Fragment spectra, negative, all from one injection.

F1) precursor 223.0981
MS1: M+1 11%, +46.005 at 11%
strong (>30%): 101.0255 [C4H5O3- loss of C8H10O] 143.0875 [C11H11- loss of CH4O4] 205.0876 [C12H13O3- loss of H2O] 223.0979 [precursor]
medium (5-30%): 59.0136 [C2H3O2- loss of C10H12O2] 83.0144 [C4H3O2- loss of C8H12O2] 85.0301 [C4H5O2- loss of C8H10O2] 119.0513 [C8H7O- loss of C4H8O3] 121.0306 [C7H5O2- loss of C5H10O2] 145.0666 [C10H9O- loss of C2H6O3] 147.0462 [C9H7O2- loss of C3H8O2] 149.0615 [C9H9O2- loss of C3H6O2] 179.1087 [C11H15O2- loss of CO2] 182.9881 206.0913
ID: Ion formula probably C12H15O4-. RT 2.0 min. Energy setting: 30.

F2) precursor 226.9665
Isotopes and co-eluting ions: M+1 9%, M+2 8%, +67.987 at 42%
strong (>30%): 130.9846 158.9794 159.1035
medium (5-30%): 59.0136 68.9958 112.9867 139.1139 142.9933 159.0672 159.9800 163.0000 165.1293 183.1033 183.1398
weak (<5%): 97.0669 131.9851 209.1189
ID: No confident match or formula. RT 2.0 min. Energy setting: 30.

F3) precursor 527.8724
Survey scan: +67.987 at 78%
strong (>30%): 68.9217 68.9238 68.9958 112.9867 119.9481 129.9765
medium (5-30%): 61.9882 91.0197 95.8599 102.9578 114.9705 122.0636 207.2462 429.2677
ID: Likely inorganic or metal-containing ion. RT 1.9 min. Energy setting: 30.

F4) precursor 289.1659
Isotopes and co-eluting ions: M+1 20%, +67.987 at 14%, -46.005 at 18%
strong (>30%): 145.0880 [C7H13O3- loss of C7H12O3]
medium (5-30%): 61.9882 87.0093 [C3H3O3-] 94.9260 99.0825 [C6H11O- loss of C8H14O5] 112.9867 143.0723 [C7H11O3- loss of C7H14O3] 161.0829 [C7H13O4- loss of C7H12O2]
weak (<5%): 92.9288
ID: Ion formula probably C14H25O6-. RT 2.0 min. Energy setting: 30.

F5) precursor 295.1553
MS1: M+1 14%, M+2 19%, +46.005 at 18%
strong (>30%): 158.9794 183.1398 [C11H19O2- loss of C5H4O3] 193.0878 [C11H13O3- loss of C5H10O2] 194.0955 [C11H14O3-•] 230.9865 251.1655 [C15H23O3- loss of CO2] 295.1552 [precursor]
medium (5-30%): 101.0618 [C5H9O2- loss of C11H14O3] 130.9846 137.0983 [C9H13O- loss of C7H10O4] 149.0980 [C10H13O- loss of C6H10O4] 165.0929 [C10H13O2- loss of C6H10O3] 195.1396 [C12H19O2- loss of C4H4O3] 207.1760 [C14H23O- loss of C2O4] 209.0822 [C11H13O4- loss of C5H10O] 251.2021 252.1687
weak (<5%): 69.9555 182.0587 195.0990 227.1294 [C12H19O4- loss of C4H4O] 238.0850
ID: Ion C16H23O5-, likely [M-H]- of C16H24O5; structure open. RT 2.2 min. Energy setting: 30.

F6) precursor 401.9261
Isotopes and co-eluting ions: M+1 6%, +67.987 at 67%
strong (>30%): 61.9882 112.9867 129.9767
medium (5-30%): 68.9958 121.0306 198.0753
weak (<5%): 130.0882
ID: Reads as salt cluster ion (C5H5NO13Na5-). RT 1.9 min. Energy setting: 30.

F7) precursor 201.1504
strong (>30%): 87.0094 [C3H3O3- loss of C8H18] 143.1087 [C8H15O2- loss of C3H6O] 201.1503 [precursor]
medium (5-30%): 57.0344 [C3H5O- loss of C8H16O2] 59.0137 [C2H3O2- loss of C9H18O] 75.0090 [C2H3O3- loss of C9H18] 87.0458 [C4H7O2- loss of C7H14O] 99.0463 103.0047 113.0619 127.0411 129.0933 139.1138 [C9H15O- loss of C2H6O2] 155.1452 [C10H19O- loss of CH2O2] 157.0879 [C8H13O3- loss of C3H8] 157.1242 [C9H17O2- loss of C2H4O] 171.1400 [C10H19O2- loss of CH2O] 183.1034 183.1399 [C11H19O2- loss of H2O]
weak (<5%): 73.0296 [C3H5O2- loss of C8H16O] 127.1138 [C8H15O- loss of C3H6O2] 143.0359
ID: Ion formula probably C11H21O3-. The spectrum may be mixed. RT 2.2 min. Energy setting: 30.

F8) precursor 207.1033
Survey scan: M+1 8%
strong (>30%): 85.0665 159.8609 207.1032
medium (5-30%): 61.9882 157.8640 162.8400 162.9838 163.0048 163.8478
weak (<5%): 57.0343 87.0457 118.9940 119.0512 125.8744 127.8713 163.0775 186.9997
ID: Ion formula probably C12H15O3-. RT 2.0 min. Energy setting: 30.

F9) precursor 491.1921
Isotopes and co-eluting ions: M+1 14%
strong (>30%): 68.9998 149.0617 [C9H9O2-]
medium (5-30%): 61.9883 64.9392 112.0354 315.3549 326.3859 430.9127 432.0877 451.7489
ID: Ion formula probably C25H31O10-. A better scan would help confirm this. RT 2.1 min. Energy setting: 30.

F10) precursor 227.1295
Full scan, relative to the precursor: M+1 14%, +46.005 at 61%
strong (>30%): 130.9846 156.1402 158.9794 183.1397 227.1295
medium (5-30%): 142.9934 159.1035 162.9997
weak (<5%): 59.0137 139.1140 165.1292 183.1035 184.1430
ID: The ion is C12H19O4-. RT 2.1 min. Energy setting: 30.

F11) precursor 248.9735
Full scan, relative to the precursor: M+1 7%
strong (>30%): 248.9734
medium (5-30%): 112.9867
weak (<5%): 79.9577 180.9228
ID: Likely inorganic or metal-containing ion. RT 2.2 min. Energy setting: 30.

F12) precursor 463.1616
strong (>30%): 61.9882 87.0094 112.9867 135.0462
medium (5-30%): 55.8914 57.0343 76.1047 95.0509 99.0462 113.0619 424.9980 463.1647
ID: Low-mass fragments fit 95.0509 C6H7O-, 87.0094 C3H3O3-, 57.0343 C3H5O-. The spectrum may be mixed. RT 2.2 min. Energy setting: 30.

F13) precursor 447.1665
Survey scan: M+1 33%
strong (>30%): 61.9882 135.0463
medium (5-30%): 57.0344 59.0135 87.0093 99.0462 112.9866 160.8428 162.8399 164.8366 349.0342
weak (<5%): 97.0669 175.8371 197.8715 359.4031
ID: Low-mass fragments fit 87.0093 C3H3O3-, 59.0135 C2H3O2-, 57.0344 C3H5O-. RT 2.1 min. Energy setting: 30.

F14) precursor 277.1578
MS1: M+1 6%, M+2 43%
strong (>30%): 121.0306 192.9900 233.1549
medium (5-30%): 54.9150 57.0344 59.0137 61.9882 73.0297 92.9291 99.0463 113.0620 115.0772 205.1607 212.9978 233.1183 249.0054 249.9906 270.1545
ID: Low-mass fragments fit 115.0772 C6H11O2-, 73.0297 C3H5O2-, 59.0137 C2H3O2-, 57.0344 C3H5O-. RT 2.1 min. Energy setting: 30.

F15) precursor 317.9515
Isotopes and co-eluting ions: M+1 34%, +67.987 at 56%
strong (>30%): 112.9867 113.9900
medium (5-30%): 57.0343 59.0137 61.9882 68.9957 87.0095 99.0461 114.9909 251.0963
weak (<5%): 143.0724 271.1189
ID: Low-mass fragments fit 99.0461 C5H7O2-, 87.0095 C3H3O3-, 59.0137 C2H3O2-, 57.0343 C3H5O-. RT 1.9 min. Energy setting: 30.

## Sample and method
Species: Homo sapiens
Mass spectrometer: Thermo Q Exactive Orbitrap
This injection: strain: MiaPaCa-2; extract: methanol/MTBE/water lipid extraction (upper MTBE phase); material: pancreatic cancer cells; chromatography: Reversed phase; Cadenza CD-C18 HPLC column (3.0 μm) 2.0 mm i.d. x 150 mm length (Imtakt, CD025)
Study: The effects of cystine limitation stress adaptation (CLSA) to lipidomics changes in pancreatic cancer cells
